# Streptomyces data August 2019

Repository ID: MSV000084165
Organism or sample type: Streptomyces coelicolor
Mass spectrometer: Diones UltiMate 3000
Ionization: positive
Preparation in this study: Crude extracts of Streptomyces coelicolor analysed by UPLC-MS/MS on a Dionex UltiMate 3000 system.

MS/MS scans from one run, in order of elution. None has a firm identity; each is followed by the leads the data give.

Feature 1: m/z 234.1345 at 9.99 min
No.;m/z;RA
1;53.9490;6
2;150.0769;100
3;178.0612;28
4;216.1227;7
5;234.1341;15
Tentative composition C11H16N5O+.
Annotated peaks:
- m/z 234.1341 C11H16N5O+ (precursor)
- m/z 216.1227 C11H14N5+
- m/z 150.0769 C6H8N5+

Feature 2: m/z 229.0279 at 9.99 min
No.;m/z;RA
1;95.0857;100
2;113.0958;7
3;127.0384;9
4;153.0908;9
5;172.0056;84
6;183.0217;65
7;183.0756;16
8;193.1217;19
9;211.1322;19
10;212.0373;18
Ion C8H9N2O4S+, likely [M+H]+ of C8H8N2O4S; structure open.

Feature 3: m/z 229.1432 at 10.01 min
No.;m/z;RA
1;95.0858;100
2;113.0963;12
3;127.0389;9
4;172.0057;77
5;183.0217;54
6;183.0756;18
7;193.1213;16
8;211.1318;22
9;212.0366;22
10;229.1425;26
Ion C12H21O4+, likely [M+H]+ of C12H20O4; structure open.

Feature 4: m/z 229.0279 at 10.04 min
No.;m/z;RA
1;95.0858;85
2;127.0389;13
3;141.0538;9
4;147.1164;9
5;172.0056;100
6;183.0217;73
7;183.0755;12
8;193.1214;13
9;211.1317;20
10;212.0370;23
Ion C8H9N2O4S+, likely [M+H]+ of C8H8N2O4S; structure open.
Ranked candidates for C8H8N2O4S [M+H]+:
- CC(=O)c1nc(C(=O)NCC(=O)O)cs1 (in silico) (0.20)
- other (0.80)
Annotated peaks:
- m/z 183.0217 C7H7N2O2S+
- m/z 172.0056 C6H6NO3S+
- m/z 141.0538 C7H9O3+
- m/z 127.0389 C6H7O3+

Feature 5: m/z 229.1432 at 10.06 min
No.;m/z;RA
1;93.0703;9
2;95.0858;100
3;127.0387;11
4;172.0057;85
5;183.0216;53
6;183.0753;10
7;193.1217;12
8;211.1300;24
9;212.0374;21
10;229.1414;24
Ion C12H21O4+, likely [M+H]+ of C12H20O4; structure open.

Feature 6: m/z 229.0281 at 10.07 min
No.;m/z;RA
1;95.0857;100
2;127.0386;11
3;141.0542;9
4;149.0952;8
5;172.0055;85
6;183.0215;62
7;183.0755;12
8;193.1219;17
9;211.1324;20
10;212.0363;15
Ion C8H9N2O4S+, likely [M+H]+ of C8H8N2O4S; structure open.

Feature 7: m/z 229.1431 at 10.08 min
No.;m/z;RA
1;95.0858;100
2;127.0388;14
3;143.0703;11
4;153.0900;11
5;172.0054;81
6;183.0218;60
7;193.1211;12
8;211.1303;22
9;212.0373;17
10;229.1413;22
Ion C12H21O4+, likely [M+H]+ of C12H20O4; structure open.

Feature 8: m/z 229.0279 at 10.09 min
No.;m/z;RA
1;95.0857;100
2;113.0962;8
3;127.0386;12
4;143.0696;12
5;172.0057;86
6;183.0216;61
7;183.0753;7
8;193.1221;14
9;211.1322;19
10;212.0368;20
Ion C8H9N2O4S+, likely [M+H]+ of C8H8N2O4S; structure open.

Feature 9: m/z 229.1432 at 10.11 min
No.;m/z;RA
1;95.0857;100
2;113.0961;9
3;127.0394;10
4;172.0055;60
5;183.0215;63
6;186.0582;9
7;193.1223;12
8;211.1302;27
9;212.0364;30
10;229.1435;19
Ion C12H21O4+, likely [M+H]+ of C12H20O4; structure open.

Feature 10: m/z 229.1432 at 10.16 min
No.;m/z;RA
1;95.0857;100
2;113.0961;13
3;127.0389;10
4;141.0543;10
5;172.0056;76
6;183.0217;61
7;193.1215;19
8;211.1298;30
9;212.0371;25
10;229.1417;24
Ion C12H21O4+, likely [M+H]+ of C12H20O4; structure open.

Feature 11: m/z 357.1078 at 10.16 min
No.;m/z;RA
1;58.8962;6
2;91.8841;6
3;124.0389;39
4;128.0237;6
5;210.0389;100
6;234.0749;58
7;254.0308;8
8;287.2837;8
Tentative formulas, best first: C18H17N2O6+ 0.58. If right, neutral C18H16N2O6, [M+H]+. Under C18H17N2O6+: fragments: 234.0749 C12H12NO4+, 210.0389 C9H8NO5+, 124.0389 C6H6NO2+. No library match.

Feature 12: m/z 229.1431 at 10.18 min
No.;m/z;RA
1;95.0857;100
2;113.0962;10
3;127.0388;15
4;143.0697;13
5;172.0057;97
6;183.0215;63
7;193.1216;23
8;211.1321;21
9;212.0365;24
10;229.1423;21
Ion C12H21O4+, likely [M+H]+ of C12H20O4; structure open.

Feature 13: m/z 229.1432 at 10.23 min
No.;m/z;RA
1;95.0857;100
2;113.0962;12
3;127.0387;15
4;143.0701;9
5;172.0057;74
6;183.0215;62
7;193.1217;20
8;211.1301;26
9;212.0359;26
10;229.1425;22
Ion C12H21O4+, likely [M+H]+ of C12H20O4; structure open.

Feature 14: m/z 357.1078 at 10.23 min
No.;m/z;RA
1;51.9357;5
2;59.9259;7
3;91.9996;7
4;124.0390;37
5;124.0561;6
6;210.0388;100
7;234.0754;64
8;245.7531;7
Tentative formulas, best first: C18H17N2O6+ 0.60. If right, neutral C18H16N2O6, [M+H]+. Under C18H17N2O6+: peaks explained: 234.0754 C12H12NO4+, 210.0388 C9H8NO5+, 124.0390 C6H6NO2+. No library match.

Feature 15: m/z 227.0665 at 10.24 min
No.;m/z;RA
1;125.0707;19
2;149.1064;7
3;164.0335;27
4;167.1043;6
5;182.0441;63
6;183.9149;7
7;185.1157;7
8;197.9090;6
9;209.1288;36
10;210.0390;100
Ion C9H11N2O5+, likely [M+H]+ of C9H10N2O5; structure open. This scan alone may not settle the call.
Annotated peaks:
- m/z 210.0390 C9H8NO5+
- m/z 182.0441 C8H8NO4+
- m/z 164.0335 C8H6NO3+
- m/z 125.0707 C6H9N2O+

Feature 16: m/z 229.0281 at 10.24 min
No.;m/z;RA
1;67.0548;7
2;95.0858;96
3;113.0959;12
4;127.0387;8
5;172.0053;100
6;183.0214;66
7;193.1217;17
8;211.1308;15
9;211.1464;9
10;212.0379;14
Ion C8H9N2O4S+, likely [M+H]+ of C8H8N2O4S; structure open.
Ranked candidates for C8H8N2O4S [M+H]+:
- CC(=O)c1nc(C(=O)NCC(=O)O)cs1 (in silico) (0.20)
- other (0.80)
Annotated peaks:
- m/z 183.0214 C7H7N2O2S+
- m/z 172.0053 C6H6NO3S+
- m/z 127.0387 C6H7O3+
- m/z 67.0548 C5H7+

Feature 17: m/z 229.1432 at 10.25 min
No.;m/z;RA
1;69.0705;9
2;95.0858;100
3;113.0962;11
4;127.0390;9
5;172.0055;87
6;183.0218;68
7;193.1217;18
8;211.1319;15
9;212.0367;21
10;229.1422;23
Ion C12H21O4+, likely [M+H]+ of C12H20O4; structure open.

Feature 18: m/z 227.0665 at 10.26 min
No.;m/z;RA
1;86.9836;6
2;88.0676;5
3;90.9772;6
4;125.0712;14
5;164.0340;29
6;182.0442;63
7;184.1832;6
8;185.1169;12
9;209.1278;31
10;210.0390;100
Ion C9H11N2O5+, likely [M+H]+ of C9H10N2O5; structure open. This scan alone may not settle the call.
Annotated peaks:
- m/z 210.0390 C9H8NO5+
- m/z 182.0442 C8H8NO4+
- m/z 164.0340 C8H6NO3+
- m/z 125.0712 C6H9N2O+

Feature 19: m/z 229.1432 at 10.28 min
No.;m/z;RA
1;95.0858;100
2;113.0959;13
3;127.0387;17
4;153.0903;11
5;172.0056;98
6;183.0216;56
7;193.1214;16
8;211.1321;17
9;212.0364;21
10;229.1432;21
Ion C12H21O4+, likely [M+H]+ of C12H20O4; structure open.

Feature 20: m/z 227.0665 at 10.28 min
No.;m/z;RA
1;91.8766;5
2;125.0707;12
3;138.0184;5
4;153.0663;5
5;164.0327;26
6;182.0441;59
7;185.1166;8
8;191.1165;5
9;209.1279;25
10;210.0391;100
Ion C9H11N2O5+, likely [M+H]+ of C9H10N2O5; structure open. Class: Carboxylic acids and derivatives. This scan alone may not settle the call.
Annotated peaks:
- m/z 210.0391 C9H8NO5+
- m/z 182.0441 C8H8NO4+
- m/z 164.0327 C8H6NO3+
- m/z 153.0663 C7H9N2O2+
- m/z 138.0184 C6H4NO3+
- m/z 125.0707 C6H9N2O+

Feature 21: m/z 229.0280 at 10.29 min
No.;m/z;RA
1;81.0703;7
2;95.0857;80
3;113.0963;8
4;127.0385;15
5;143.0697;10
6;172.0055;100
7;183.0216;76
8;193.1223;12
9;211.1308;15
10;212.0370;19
Ion C8H9N2O4S+, likely [M+H]+ of C8H8N2O4S; structure open.
Ranked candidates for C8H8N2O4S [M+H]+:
- CC(=O)c1nc(C(=O)NCC(=O)O)cs1 (in silico) (0.20)
- other (0.80)
Annotated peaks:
- m/z 183.0216 C7H7N2O2S+
- m/z 172.0055 C6H6NO3S+
- m/z 127.0385 C6H7O3+
- m/z 81.0703 C6H9+

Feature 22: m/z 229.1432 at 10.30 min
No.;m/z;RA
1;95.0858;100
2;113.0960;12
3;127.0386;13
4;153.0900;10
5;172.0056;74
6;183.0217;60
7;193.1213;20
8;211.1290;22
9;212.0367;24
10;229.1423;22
Ion C12H21O4+, likely [M+H]+ of C12H20O4; structure open.

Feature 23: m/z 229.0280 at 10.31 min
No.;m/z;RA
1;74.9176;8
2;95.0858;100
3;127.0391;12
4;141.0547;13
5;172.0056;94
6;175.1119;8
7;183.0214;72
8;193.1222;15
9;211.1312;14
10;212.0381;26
Ion C8H9N2O4S+, likely [M+H]+ of C8H8N2O4S; structure open. Class: Carboxylic acids and derivatives.
Ranked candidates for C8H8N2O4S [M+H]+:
- CC(=O)c1nc(C(=O)NCC(=O)O)cs1 (in silico) (0.20)
- other (0.80)
Annotated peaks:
- m/z 183.0214 C7H7N2O2S+
- m/z 172.0056 C6H6NO3S+
- m/z 141.0547 C7H9O3+
- m/z 127.0391 C6H7O3+

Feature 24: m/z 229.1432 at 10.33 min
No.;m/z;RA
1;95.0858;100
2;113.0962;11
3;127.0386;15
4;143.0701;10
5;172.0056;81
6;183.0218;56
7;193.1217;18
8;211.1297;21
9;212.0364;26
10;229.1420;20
Ion C12H21O4+, likely [M+H]+ of C12H20O4; structure open.

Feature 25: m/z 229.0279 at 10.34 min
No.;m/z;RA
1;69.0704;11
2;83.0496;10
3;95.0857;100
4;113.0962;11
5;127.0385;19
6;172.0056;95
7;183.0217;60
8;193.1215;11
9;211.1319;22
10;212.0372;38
Ion C8H9N2O4S+, likely [M+H]+ of C8H8N2O4S; structure open.
Ranked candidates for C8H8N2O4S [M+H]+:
- CC(=O)c1nc(C(=O)NCC(=O)O)cs1 (in silico) (0.20)
- other (0.80)
Annotated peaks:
- m/z 183.0217 C7H7N2O2S+
- m/z 172.0056 C6H6NO3S+
- m/z 127.0385 C6H7O3+
- m/z 83.0496 C5H7O+
- m/z 69.0704 C5H9+

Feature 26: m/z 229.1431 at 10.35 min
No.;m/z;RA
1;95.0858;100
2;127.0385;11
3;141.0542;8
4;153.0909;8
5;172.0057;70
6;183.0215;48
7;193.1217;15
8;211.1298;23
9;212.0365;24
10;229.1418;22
Ion C12H21O4+, likely [M+H]+ of C12H20O4; structure open.

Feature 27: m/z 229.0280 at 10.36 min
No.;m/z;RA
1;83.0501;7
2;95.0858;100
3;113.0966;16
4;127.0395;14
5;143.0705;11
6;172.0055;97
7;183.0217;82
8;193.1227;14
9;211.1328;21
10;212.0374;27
Ion C8H9N2O4S+, likely [M+H]+ of C8H8N2O4S; structure open.
Ranked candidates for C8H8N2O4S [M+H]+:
- CC(=O)c1nc(C(=O)NCC(=O)O)cs1 (in silico) (0.20)
- other (0.80)
Annotated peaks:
- m/z 183.0217 C7H7N2O2S+
- m/z 172.0055 C6H6NO3S+
- m/z 127.0395 C6H7O3+
- m/z 83.0501 C5H7O+

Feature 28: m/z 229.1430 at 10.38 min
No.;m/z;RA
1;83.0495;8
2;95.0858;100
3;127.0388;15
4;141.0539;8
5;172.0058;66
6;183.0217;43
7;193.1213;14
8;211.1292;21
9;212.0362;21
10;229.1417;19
Ion C12H21O4+, likely [M+H]+ of C12H20O4; structure open.

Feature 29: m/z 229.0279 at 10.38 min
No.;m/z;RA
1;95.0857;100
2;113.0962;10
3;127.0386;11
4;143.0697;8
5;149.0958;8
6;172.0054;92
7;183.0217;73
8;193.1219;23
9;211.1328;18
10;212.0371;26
Ion C8H9N2O4S+, likely [M+H]+ of C8H8N2O4S; structure open.

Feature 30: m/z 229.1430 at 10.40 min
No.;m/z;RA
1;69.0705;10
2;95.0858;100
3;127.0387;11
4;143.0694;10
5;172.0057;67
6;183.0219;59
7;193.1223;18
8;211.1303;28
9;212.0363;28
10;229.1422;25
Ion C12H21O4+, likely [M+H]+ of C12H20O4; structure open.

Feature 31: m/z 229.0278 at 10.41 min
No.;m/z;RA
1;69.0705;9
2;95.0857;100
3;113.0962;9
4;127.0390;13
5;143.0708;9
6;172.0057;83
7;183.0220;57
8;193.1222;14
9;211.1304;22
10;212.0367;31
Ion C8H9N2O4S+, likely [M+H]+ of C8H8N2O4S; structure open.

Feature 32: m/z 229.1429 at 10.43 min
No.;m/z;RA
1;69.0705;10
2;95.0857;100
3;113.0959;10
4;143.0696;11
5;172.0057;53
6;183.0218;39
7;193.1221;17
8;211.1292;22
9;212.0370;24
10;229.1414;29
Ion C12H21O4+, likely [M+H]+ of C12H20O4; structure open.

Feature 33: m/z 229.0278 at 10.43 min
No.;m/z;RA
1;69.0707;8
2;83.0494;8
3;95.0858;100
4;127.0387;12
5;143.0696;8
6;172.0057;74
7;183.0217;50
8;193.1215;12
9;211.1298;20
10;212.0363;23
Ion C8H9N2O4S+, likely [M+H]+ of C8H8N2O4S; structure open.

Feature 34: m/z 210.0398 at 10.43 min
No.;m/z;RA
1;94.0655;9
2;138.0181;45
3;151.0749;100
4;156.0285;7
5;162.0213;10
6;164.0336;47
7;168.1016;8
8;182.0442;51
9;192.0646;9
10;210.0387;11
Tentative composition C9H8NO5+.
Annotated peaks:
- m/z 210.0387 C9H8NO5+ (precursor)
- m/z 182.0442 C8H8NO4+
- m/z 164.0336 C8H6NO3+
- m/z 156.0285 C6H6NO4+
- m/z 138.0181 C6H4NO3+
- m/z 94.0655 C6H8N+
